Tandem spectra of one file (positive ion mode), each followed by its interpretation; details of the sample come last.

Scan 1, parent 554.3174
strong (>30%): 313.1794 [C20H25O3+]
medium (5-30%): 147.0809 [C10H11O+] 267.1734 [C19H23O+] 295.1695 314.1831
weak (<5%): 119.0848 163.1143 191.1043 207.1147 217.1216 225.1298 239.1805 251.1392 253.1199 268.1801 277.1599 285.1841 296.1711 315.1864 355.1870 [C22H27O4+ (C10H17NO3 lost)] 459.2369 537.2775
Interpretation: C32H44NO7+; most likely C32H40O7 as [M+NH4]+. No structure assigned. It comes off at 420 s.

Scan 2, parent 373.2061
strong (>30%): 313.1794 [C20H25O3+ (C2H4O2 lost)]
medium (5-30%): 123.0784 [C8H11O+] 189.1281 [C13H17O+ (C9H12O4 lost)] 199.1124 [C14H15O+ (C8H14O4 lost)] 217.1222 [C14H17O2+ (C8H12O3 lost)] 225.1300 253.1229 [C17H17O2+ (C5H12O3 lost)] 267.1739 [C19H23O+ (C3H6O4 lost)] 295.1702 296.1680 314.1808 355.1874 [C22H27O4+ (H2O lost)]
weak (<5%): 123.0423 149.0962 [C10H13O+] 151.0759 159.0795 171.1154 181.0975 191.1450 218.1249 249.1623 277.1629
Interpretation: C22H29O5+; most likely C22H28O5 as [M+H]+. No structure assigned. It comes off at 419 s.

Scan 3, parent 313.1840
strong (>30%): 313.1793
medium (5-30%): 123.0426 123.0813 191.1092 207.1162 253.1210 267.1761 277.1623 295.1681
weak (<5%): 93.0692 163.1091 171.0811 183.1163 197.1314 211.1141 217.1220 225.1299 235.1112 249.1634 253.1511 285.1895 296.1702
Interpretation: Precursor loses CO to 285.1895, 2 H2O to 277.1623, CH2O2 to 267.1761. It comes off at 415 s.

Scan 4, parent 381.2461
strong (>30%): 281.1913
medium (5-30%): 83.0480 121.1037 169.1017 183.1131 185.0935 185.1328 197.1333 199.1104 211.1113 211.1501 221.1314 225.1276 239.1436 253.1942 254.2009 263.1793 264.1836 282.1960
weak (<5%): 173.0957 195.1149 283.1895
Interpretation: Formula candidates: C25H33O3+ (score 0.15, explains 90%). It comes off at 435 s.

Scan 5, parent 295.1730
strong (>30%): 159.0823 225.1267 [C16H17O+ (C4H6O lost)] 249.1656 [C19H21+ (CH2O2 lost)] 253.1233 [C17H17O2+ (C3H6 lost)] 267.1738 [C19H23O+ (CO lost)] 277.1608 [C20H21O+ (H2O lost)]
medium (5-30%): 161.0954 [C11H13O+ (C9H10O lost)] 167.0726 171.0833 171.1218 187.1122 [C13H15O+ (C7H8O lost)] 188.1210 207.1186 [C16H15+ (C4H8O2 lost)] 223.1099 [C16H15O+ (C4H8O lost)] 224.1134 235.1137 [C17H15O+ (C3H8O lost)] 237.1305 239.1118 239.1778 [C18H23+ (C2O2 lost)] 250.1679 268.1808 278.1616
Interpretation: Best ion formula, uncertain: C20H23O2+. It comes off at 440 s.

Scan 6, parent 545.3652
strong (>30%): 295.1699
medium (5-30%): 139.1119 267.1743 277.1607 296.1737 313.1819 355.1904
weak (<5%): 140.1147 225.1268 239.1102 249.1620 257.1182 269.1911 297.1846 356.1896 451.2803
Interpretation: Formula candidates: C36H49O4+ (score 0.30, explains 90%). It comes off at 440 s.

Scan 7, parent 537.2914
strong (>30%): 313.1798 [C20H25O3+]
medium (5-30%): 147.0806 [C10H11O+] 251.1431 [C18H19O+] 267.1729 [C19H23O+] 295.1680 314.1814
weak (<5%): 119.0854 123.0806 199.1132 207.1162 209.0976 211.1106 225.1245 239.1087 249.1633 252.1474 253.1214 277.1584 [C20H21O+] 285.1856 296.1685 315.1860 355.1886 [C22H27O4+ (C10H14O3 lost)]
Interpretation: C32H41O7+; most likely C32H40O7 as [M+H]+. No structure assigned. It comes off at 415 s.

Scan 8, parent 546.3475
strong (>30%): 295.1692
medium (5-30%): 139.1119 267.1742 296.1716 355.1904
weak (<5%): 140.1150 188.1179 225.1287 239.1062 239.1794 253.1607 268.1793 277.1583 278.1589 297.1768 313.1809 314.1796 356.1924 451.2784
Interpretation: Formula candidates: C28H52NO7S+ (score 0.17, explains 97%). It comes off at 422 s.

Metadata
Source given for the study: eudicotyledons
MS platform: Maxis II q-TOF
Preparation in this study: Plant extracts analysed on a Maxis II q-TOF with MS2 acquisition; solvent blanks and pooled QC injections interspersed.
Material: stem
Study: Various plant parts
MassIVE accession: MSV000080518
